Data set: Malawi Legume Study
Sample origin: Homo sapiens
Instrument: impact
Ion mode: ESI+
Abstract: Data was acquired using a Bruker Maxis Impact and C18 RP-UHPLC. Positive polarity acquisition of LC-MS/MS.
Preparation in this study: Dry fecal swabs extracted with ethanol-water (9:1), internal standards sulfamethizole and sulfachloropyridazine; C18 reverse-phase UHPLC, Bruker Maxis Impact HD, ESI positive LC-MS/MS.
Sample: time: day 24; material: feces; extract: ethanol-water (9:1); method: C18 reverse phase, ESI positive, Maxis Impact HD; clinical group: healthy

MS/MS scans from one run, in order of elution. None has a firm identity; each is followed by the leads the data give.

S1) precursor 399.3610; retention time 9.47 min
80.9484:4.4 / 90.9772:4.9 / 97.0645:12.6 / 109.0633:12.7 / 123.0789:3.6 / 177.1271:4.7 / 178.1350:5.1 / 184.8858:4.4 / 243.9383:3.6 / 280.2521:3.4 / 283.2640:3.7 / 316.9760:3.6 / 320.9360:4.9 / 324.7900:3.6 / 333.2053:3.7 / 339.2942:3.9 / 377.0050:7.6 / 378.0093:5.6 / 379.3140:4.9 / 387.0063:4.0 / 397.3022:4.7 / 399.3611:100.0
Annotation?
Ion formula C28H47O+; adduct and structure open. A better scan would help confirm this.

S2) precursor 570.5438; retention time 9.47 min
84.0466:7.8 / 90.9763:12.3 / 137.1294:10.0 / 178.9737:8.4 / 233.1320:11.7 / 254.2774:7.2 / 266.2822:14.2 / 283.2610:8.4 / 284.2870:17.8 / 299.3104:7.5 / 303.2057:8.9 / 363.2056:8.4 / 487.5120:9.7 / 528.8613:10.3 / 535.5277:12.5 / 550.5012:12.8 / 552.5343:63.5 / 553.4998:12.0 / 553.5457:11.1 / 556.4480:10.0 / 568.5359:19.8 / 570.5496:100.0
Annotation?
Likely the lipid Cer 35:0;O3 (C35H71NO4, [M+H]+).

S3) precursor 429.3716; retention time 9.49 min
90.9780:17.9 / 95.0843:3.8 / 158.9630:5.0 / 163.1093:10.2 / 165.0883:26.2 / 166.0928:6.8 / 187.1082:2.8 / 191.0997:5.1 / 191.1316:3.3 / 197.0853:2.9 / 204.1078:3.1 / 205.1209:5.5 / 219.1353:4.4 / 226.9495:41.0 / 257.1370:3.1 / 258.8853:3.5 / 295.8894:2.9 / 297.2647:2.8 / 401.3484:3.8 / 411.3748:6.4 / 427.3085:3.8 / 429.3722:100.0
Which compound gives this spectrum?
Tentative composition C29H49O2+.

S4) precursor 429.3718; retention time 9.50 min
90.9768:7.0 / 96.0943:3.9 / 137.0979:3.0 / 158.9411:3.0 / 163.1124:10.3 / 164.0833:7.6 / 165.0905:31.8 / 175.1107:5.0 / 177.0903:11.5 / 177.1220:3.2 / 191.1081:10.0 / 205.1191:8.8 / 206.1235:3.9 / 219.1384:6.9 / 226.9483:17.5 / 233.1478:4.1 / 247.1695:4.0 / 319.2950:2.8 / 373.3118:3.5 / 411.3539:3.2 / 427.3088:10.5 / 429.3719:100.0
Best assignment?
Tentative composition C29H49O2+.
Assigned peaks: 163.1124 = C11H15O+ | 165.0905 = C10H13O2+ | 175.1107 = C12H15O+ | 177.0903 = C11H13O2+ | 205.1191 = C13H17O2+ | 219.1384 = C14H19O2+ | 247.1695 = C16H23O2+ | 319.2950 = C22H39O+ | 373.3118 = C25H41O2+ | 429.3719 = C29H49O2+ (precursor)

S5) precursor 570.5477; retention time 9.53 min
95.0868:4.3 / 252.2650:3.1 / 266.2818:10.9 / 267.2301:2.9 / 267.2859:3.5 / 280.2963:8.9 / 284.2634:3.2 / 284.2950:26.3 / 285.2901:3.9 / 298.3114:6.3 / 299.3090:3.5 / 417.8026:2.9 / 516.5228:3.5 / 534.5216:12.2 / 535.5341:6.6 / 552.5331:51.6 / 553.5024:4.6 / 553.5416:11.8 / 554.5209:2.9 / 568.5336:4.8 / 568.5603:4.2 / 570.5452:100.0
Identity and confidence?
Tentatively the lipid Cer 35:0;O3 (C35H71NO4, [M+H]+).
Assigned peaks: 95.0868 = C7H11+ | 252.2650 = C17H34N+ | 266.2818 = C18H36N+ | 267.2301 = C17H31O2+ | 280.2963 = C19H38N+ | 284.2950 = C18H38NO+ | 298.3114 = C19H40NO+ | 534.5216 = C35H68NO2+ | 552.5331 = C35H70NO3+ | 570.5452 = C35H72NO4+ (precursor)

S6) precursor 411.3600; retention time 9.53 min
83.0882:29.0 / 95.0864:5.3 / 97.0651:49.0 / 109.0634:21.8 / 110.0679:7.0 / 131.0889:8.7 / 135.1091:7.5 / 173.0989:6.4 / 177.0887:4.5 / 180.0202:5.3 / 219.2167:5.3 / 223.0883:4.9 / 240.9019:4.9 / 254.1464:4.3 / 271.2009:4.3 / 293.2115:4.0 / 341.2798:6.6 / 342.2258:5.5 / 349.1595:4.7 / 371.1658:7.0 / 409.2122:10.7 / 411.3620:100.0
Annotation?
Tentative composition C29H47O+. A better scan would help confirm this.

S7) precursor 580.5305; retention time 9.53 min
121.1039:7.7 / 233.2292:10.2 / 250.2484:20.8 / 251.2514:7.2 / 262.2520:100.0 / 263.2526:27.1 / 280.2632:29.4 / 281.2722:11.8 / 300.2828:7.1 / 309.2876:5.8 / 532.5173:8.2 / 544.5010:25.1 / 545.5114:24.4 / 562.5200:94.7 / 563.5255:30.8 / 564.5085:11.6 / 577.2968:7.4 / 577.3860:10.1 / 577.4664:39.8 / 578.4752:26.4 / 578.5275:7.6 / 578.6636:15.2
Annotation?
Tentatively the lipid Cer 36:2;O3 (C36H69NO4, [M+H]+).
Assigned peaks: 262.2520 = C18H32N+ | 280.2632 = C18H34NO+ | 544.5010 = C36H66NO2+ | 562.5200 = C36H68NO3+

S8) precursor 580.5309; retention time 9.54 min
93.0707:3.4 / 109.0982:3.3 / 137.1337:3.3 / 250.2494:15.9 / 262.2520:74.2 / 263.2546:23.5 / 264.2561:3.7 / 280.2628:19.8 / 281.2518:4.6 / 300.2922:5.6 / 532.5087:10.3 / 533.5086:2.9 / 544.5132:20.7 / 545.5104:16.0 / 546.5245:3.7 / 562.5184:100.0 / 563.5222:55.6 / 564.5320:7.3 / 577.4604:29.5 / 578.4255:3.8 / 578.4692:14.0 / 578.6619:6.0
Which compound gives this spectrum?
Tentatively the lipid Cer 36:2;O3 (C36H69NO4, [M+H]+). A better scan would help confirm this.
Assigned peaks: 250.2494 = C17H32N+ | 262.2520 = C18H32N+ | 280.2628 = C18H34NO+ | 532.5087 = C35H66NO2+ | 562.5184 = C36H68NO3+

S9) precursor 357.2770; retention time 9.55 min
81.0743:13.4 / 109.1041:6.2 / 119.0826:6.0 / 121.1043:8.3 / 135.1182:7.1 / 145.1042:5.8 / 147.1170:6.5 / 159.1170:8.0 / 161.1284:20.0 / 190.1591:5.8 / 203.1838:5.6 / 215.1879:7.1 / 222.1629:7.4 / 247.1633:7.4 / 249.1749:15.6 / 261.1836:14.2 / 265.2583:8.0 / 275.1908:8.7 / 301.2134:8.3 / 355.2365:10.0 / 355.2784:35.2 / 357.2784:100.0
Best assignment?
Tentative composition C24H37O2+. A better scan would help confirm this.

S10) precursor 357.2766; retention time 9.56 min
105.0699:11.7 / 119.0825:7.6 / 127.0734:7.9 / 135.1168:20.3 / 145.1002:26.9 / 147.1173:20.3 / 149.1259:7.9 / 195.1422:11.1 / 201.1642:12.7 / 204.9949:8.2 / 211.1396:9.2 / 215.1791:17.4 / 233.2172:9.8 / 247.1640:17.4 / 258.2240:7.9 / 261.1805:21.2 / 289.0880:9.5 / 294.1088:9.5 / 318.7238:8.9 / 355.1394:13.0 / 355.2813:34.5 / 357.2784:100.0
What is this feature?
Tentative composition C24H37O2+.

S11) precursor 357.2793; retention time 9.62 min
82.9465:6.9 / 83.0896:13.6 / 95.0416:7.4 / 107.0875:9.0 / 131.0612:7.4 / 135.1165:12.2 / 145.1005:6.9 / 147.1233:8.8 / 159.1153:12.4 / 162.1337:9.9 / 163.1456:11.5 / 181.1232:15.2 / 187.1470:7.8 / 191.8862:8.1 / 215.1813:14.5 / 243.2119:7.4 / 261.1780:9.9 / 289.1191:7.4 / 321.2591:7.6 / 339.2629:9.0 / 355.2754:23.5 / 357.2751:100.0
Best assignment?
Ion formula C24H37O2+; adduct and structure open. A better scan would help confirm this.

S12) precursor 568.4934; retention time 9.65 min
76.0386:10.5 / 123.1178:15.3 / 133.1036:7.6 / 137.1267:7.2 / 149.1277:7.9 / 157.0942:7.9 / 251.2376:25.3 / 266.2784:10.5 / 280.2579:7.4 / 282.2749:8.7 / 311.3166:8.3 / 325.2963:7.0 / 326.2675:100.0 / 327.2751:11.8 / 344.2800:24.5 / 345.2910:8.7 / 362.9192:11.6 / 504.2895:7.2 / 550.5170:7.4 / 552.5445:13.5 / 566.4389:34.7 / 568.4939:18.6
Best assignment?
Tentative composition C34H66NO5+. A better scan would help confirm this.
Ranked candidates for C34H65NO5 [M+H]+: CC(C)CCCCCCCCCCCC(=O)OC(CCCCCCCCCCCC(C)C)CC(=O)NCC(=O)O (0.10) | 3-[6-(decanoylamino)hexanoyloxy]octadecanoic acid, CCCCCCCCCCCCCCCC(CC(=O)O)OC(=O)CCCCCNC(=O)CCCCCCCCC (0.03) | something else (0.87)
Assigned peaks: 76.0386 = C2H6NO2+ | 123.1178 = C9H15+ | 251.2376 = C17H31O+ | 282.2749 = C18H36NO+ | 326.2675 = C19H36NO3+ | 344.2800 = C19H38NO4+ | 568.4939 = C34H66NO5+ (precursor)

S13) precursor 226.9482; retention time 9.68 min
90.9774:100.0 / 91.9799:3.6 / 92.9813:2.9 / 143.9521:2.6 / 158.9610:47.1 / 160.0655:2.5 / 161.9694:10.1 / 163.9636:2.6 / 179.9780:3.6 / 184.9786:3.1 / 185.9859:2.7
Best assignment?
Likely salt cluster ion: C3HO4F3Na3+. A better scan would help confirm this.

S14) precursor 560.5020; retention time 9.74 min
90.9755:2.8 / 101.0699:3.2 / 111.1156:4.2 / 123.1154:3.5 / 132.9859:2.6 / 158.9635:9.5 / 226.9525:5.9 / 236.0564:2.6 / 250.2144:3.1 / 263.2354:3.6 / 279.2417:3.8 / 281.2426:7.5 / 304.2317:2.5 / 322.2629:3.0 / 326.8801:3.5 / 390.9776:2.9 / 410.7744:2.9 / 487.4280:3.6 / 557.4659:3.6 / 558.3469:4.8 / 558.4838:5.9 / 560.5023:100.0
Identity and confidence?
Tentative composition C36H66NO3+. A better scan would help confirm this.

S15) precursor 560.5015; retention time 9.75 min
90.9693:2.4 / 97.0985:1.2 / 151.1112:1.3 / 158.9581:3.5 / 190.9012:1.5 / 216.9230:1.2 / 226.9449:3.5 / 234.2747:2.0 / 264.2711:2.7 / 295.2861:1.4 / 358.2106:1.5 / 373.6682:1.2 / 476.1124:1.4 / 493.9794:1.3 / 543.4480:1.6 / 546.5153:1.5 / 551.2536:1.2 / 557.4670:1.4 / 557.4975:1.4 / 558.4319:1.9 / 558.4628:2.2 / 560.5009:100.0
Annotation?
Tentative composition C36H66NO3+. A better scan would help confirm this.

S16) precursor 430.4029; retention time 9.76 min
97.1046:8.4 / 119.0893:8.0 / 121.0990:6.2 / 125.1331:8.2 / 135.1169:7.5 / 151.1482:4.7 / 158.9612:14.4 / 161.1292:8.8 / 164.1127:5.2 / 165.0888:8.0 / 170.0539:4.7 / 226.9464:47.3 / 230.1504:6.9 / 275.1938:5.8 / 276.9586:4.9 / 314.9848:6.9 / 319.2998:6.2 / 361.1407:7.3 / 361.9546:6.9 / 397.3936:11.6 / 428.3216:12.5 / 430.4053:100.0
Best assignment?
Tentative composition C29H52NO+. Another ion of the same compound would help confirm this.

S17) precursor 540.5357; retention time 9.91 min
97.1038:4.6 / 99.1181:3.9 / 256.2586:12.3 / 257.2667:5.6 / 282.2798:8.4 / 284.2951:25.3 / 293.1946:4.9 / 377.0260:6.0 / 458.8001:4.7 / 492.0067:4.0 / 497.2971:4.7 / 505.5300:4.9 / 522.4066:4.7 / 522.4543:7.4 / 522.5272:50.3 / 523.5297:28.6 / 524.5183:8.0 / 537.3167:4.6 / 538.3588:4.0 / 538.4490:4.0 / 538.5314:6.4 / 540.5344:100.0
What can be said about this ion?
Tentative composition C34H70NO3+.
Assigned peaks: 99.1181 = C7H15+ | 282.2798 = C18H36NO+ | 284.2951 = C18H38NO+ | 522.5272 = C34H68NO2+ | 540.5344 = C34H70NO3+ (precursor)

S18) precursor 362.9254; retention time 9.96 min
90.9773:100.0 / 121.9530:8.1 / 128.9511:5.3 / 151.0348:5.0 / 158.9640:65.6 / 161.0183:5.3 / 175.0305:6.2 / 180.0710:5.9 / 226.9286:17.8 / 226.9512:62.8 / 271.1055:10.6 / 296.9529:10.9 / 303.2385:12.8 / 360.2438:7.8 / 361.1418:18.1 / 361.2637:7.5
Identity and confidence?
Likely inorganic or metal-containing ion.

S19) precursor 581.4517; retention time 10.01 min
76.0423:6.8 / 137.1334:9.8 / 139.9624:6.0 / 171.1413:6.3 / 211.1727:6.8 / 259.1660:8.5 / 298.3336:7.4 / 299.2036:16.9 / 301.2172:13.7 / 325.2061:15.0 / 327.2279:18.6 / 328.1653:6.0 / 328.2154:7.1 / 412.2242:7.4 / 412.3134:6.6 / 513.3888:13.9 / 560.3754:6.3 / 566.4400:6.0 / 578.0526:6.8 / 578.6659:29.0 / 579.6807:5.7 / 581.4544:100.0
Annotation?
Tentative composition C36H62NaO4+. A better scan would help confirm this.

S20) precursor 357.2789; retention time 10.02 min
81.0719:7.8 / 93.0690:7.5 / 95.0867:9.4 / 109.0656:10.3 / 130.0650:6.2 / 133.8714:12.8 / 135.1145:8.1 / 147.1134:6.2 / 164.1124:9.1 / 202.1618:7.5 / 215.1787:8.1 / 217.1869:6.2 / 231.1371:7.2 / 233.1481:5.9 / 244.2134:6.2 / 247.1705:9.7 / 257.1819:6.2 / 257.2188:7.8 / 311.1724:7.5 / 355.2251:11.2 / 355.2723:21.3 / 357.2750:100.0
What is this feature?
Tentative composition C24H37O2+. A better scan would help confirm this.

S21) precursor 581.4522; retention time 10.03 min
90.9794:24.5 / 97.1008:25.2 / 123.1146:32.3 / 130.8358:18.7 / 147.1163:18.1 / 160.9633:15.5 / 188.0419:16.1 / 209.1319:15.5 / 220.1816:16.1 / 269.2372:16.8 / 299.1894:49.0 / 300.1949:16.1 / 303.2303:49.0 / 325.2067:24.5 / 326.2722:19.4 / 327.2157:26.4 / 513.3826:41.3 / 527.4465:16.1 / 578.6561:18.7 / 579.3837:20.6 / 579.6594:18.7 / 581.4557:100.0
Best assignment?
Tentative composition C36H62NaO4+. A better scan would help confirm this.

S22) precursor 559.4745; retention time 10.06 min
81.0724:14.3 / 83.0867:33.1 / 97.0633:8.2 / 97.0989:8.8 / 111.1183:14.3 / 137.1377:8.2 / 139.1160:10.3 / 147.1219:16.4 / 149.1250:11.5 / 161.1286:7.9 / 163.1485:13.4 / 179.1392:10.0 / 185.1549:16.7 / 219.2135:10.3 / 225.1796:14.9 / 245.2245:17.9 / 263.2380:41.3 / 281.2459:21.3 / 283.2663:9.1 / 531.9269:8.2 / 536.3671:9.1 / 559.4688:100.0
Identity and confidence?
Tentative composition C36H63O4+. A better scan would help confirm this.
